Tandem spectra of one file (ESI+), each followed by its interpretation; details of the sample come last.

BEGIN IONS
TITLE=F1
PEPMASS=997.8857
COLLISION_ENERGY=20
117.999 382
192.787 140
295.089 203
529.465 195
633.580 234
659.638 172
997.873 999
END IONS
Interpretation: Tentative composition C63H117N2O6+. This ion alone may not settle the call. Observed at 599 s.

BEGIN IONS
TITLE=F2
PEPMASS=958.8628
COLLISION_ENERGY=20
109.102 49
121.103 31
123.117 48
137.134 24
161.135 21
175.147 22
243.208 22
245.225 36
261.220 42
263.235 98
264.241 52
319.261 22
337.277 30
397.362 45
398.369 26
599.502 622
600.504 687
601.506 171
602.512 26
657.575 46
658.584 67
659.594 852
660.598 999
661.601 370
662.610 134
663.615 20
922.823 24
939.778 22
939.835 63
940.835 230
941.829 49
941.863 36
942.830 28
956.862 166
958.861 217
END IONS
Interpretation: Tentative composition C61H114NO6+. Class: Glycerolipids. The selected precursor is its M+2 isotope peak. Estimated probability 0.88. Observed at 600 s.

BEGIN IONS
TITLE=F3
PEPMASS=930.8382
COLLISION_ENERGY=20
111.122 85
123.118 94 C9H15+
161.136 123
200.979 86
239.236 135 C16H31O+
243.213 141 C18H27+
247.314 99
261.223 344 C18H29O+
313.270 132
317.241 78
335.255 70 C21H35O3+
573.481 999
573.503 348
574.461 82
574.486 192
575.469 123 C36H63O5+
601.512 199
603.505 57
603.534 125 C39H71O4+
604.538 136
631.555 207
632.601 99 C41H78NO3+
633.586 241 C41H77O4+
634.575 181 C40H76NO4+
635.586 741
635.618 579
636.569 103
636.593 128 C40H78NO4+
636.617 135
657.588 573 C43H77O4+
657.606 233 C40H81O6+
658.582 428 C42H76NO4+
659.596 93 C43H79O4+
895.790 82
913.861 69
930.839 201 C59H112NO6+ precursor
END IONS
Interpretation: Tentative composition C59H112NO6+. Estimated probability 0.58. Observed at 600 s.

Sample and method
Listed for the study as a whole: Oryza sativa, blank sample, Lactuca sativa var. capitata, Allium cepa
Instrument: Waters Xevo G2 Q-Tof
This injection: organism: Fagopyrum esculentum; tissue: seed
Dataset: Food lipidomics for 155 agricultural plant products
